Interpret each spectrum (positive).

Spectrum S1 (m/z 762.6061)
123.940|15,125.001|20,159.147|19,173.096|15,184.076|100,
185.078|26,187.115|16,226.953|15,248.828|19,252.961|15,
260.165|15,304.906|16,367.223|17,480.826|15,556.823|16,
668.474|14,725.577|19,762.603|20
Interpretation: Probably PC 34:0, C42H84NO8P, as [M+H]+. Observed at 534 s.

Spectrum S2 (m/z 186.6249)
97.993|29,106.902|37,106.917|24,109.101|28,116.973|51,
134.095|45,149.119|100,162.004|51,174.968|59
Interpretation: Not annotated. Observed at 492 s.

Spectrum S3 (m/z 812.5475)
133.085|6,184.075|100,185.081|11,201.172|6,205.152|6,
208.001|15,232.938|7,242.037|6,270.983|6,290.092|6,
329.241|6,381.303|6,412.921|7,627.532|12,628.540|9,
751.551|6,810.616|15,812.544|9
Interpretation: A weak lead: PS 38:4, C44H78NO10P, [M+H]+. Confidence 0.57. Observed at 531 s.
Peak assignments: 184.075: C5H15NO4P+; 185.081: C9H13O4+; 208.001: C5H7NO6P+; 381.303: C23H41O4+; 812.544: C44H79NO10P+ (precursor)

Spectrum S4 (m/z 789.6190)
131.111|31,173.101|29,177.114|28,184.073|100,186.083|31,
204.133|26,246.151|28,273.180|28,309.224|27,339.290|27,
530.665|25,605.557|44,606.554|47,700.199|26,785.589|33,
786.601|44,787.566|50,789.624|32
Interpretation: Best ion formula, uncertain: C43H86N2O8P+. Observed at 488 s.

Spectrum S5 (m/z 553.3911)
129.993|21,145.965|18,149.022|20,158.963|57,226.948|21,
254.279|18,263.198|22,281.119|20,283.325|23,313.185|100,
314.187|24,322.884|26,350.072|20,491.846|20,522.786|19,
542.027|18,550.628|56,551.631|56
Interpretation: Best ion formula, uncertain: C33H54NaO5+. Much of the strong signal is not assigned to this ion. Observed at 603 s.

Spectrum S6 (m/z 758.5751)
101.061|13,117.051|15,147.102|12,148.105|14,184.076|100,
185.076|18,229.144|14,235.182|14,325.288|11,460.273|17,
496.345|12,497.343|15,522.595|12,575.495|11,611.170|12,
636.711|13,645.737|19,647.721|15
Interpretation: Ion C42H81NO8P+, likely [M+H]+ of C42H80NO8P; structure open. Observed at 445 s.

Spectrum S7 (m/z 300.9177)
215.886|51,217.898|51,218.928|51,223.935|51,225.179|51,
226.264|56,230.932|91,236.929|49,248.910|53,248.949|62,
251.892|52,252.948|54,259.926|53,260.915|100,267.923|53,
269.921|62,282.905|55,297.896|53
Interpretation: Reads as inorganic or metal-containing ion. Confidence 0.65. Observed at 827 s.

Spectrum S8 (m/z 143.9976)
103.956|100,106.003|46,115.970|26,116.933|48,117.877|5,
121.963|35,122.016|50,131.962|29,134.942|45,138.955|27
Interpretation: Reads as inorganic or metal-containing ion. Confidence 0.80. Observed at 450 s.

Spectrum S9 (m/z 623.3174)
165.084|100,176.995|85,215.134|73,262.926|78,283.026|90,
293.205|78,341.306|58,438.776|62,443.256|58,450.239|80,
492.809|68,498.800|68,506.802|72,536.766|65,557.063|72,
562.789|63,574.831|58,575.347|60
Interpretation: Best ion formula, uncertain: C27H53NaO12P+. This ion alone may not settle the call. Observed at 402 s.

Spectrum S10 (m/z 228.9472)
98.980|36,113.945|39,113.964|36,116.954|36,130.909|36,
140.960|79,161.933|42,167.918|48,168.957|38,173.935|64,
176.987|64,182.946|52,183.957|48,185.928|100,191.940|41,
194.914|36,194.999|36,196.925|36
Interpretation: Reads as inorganic or metal-containing ion. Confidence 0.65. Observed at 837 s.

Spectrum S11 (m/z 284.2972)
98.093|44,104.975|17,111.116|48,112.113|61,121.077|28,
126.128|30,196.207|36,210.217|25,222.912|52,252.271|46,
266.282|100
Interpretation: Mass differences fit CH4O to 252.271. Observed at 554 s.

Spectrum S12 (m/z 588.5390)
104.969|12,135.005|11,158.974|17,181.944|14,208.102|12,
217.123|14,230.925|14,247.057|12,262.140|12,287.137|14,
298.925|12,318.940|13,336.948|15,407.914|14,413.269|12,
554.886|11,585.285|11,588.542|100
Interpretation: Reads as inorganic or metal-containing ion. Confidence 0.65. Observed at 723 s.

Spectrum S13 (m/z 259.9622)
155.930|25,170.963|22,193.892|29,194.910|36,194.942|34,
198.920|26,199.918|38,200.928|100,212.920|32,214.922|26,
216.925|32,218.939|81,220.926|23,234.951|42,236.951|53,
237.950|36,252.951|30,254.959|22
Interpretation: Reads as inorganic or metal-containing ion. Confidence 0.65. Observed at 808 s.

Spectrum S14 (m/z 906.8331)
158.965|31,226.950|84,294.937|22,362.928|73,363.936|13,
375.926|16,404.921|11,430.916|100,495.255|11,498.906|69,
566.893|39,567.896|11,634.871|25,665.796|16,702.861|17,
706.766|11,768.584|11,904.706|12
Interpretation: Likely salt cluster ion: C13H13O26Na14+. Confidence 0.64. Observed at 697 s.

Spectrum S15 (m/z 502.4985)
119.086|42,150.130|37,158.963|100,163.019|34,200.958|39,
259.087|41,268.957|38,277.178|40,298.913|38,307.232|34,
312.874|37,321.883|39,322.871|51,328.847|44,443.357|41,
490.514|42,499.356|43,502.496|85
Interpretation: Best ion formula, uncertain: C32H65NNaO+. This ion alone may not settle the call. Much of the strong signal is not assigned to this ion. Observed at 578 s.

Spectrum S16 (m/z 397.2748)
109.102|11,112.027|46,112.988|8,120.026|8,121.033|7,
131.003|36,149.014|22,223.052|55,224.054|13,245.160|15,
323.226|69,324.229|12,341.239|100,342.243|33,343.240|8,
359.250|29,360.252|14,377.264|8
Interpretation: Best ion formula, uncertain: C21H42KO4+. This ion alone may not settle the call. Much of the strong signal is not assigned to this ion. Observed at 501 s.

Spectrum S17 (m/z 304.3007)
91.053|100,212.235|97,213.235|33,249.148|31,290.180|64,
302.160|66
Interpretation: Best ion formula, uncertain: C21H38N+. This scan alone may not settle the call. Much of the strong signal is not assigned to this ion. Observed at 771 s.

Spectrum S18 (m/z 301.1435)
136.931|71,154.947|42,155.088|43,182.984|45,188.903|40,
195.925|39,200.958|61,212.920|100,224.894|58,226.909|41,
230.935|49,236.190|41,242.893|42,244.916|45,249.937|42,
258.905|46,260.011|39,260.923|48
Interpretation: Unknown. Observed at 402 s.

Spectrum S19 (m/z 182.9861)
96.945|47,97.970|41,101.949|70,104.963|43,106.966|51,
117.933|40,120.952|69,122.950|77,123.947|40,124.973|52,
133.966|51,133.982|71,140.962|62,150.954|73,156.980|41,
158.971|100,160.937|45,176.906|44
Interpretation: Reads as inorganic or metal-containing ion. Confidence 0.65. Observed at 817 s.

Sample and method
Organism or sample type: Homo sapiens
Instrument: maXis
Study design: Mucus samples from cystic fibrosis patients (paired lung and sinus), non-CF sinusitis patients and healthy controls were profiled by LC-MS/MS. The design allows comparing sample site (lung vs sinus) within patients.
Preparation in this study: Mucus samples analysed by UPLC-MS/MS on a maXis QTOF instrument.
Run details: material: sinus mucus
Title: CF sinusitis samples
Keywords: cystic fibrosis, sinusitis, sputum
Repository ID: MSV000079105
